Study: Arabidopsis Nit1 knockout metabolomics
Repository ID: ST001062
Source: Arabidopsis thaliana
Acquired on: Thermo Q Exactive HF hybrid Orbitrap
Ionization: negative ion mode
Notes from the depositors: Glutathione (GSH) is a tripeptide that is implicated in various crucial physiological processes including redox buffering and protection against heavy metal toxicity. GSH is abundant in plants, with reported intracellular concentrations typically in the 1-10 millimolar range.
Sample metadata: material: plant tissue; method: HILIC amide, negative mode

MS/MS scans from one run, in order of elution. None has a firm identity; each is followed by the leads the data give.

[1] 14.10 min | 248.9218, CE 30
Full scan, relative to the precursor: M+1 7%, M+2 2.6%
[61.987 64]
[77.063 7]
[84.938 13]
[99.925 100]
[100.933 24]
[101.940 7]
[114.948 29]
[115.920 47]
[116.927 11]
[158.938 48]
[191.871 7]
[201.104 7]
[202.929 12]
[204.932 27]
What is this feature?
Reads as inorganic or metal-containing ion. Confidence 0.80.

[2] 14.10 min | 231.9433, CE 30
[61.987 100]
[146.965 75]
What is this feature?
Reads as inorganic or metal-containing ion. Confidence 0.80.

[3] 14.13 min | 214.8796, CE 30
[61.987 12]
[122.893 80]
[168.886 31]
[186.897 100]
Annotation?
Reads as inorganic or metal-containing ion. Confidence 0.80.

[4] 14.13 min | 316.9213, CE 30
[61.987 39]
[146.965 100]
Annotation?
Reads as inorganic or metal-containing ion. Confidence 0.65.

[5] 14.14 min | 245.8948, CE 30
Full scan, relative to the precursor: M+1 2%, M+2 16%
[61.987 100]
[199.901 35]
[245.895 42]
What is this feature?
Reads as inorganic or metal-containing ion. Confidence 0.65.

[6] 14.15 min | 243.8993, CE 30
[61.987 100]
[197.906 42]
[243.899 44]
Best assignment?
Reads as inorganic or metal-containing ion. This scan alone may not settle the call. Confidence 0.78.

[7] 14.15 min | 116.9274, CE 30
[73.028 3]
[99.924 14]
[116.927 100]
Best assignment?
Reads as inorganic or metal-containing ion. This scan alone may not settle the call. Confidence 0.77.

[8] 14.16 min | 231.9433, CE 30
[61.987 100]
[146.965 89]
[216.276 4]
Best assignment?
Reads as inorganic or metal-containing ion. Confidence 0.80.

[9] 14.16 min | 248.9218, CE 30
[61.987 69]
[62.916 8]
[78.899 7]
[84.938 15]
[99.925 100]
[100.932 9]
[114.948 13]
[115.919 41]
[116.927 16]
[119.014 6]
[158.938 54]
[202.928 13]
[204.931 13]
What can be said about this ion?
Reads as inorganic or metal-containing ion. Confidence 0.80.

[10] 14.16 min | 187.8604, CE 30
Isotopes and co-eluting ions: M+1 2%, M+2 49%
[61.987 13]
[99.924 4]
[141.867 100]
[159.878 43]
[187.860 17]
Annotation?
Reads as inorganic or metal-containing ion. Confidence 0.80.

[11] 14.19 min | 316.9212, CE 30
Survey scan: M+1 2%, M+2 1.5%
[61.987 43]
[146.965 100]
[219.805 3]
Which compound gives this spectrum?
Reads as inorganic or metal-containing ion. Confidence 0.65.

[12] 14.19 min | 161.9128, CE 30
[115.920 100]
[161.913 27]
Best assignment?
Reads as inorganic or metal-containing ion. This scan alone may not settle the call. Confidence 0.74.

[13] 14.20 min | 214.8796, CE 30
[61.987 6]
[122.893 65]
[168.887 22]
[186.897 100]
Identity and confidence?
Reads as inorganic or metal-containing ion. Confidence 0.80.

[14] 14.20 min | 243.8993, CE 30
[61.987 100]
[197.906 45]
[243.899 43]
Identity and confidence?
Reads as inorganic or metal-containing ion. This scan alone may not settle the call. Confidence 0.78.

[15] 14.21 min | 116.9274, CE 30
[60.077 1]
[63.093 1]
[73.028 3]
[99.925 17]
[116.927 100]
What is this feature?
Reads as inorganic or metal-containing ion. This scan alone may not settle the call. Confidence 0.77.

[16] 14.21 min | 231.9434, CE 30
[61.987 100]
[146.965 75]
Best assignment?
Reads as inorganic or metal-containing ion. Confidence 0.80.

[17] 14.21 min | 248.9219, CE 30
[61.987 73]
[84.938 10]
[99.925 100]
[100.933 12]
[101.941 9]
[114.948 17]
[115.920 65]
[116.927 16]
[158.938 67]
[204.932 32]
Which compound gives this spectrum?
Reads as inorganic or metal-containing ion. Confidence 0.80.

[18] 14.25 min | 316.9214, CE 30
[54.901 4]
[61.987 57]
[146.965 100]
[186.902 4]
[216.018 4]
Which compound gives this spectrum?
Likely salt cluster ion: N4O12Na3-. Confidence 0.89.

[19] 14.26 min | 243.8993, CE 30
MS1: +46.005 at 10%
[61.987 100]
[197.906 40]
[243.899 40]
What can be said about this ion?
Reads as inorganic or metal-containing ion. This scan alone may not settle the call. Confidence 0.78.

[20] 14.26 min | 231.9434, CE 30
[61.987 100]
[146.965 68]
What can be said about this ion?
Reads as inorganic or metal-containing ion. Confidence 0.80.

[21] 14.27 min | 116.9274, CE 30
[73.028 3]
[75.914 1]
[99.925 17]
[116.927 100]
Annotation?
Reads as inorganic or metal-containing ion. This scan alone may not settle the call. Confidence 0.75.

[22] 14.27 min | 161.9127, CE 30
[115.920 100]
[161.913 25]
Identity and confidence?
Reads as inorganic or metal-containing ion. This scan alone may not settle the call. Confidence 0.75.

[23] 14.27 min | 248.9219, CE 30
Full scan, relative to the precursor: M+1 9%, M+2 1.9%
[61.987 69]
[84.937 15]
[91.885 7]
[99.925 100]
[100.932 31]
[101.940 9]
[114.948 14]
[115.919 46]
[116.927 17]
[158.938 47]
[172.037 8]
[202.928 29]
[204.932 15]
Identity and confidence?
Reads as inorganic or metal-containing ion. Confidence 0.80.

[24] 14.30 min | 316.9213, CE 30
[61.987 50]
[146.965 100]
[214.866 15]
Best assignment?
Likely salt cluster ion: N4O12Na3-. Confidence 0.89.

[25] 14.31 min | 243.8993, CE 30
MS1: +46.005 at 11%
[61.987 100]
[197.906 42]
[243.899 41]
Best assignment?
Reads as inorganic or metal-containing ion. This scan alone may not settle the call. Confidence 0.78.

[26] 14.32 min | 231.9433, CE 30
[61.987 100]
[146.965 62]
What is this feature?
Reads as inorganic or metal-containing ion. Confidence 0.80.

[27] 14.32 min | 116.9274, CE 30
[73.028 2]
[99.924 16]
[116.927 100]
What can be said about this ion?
Reads as inorganic or metal-containing ion. This scan alone may not settle the call. Confidence 0.77.

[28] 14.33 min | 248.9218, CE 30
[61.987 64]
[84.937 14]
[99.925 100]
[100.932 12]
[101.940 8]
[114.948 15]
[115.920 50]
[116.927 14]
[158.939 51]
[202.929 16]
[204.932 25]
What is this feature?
Reads as inorganic or metal-containing ion. Confidence 0.80.

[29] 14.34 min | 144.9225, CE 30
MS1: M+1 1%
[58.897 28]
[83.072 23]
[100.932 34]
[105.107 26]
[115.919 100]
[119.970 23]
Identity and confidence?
Reads as inorganic or metal-containing ion. Confidence 0.65.
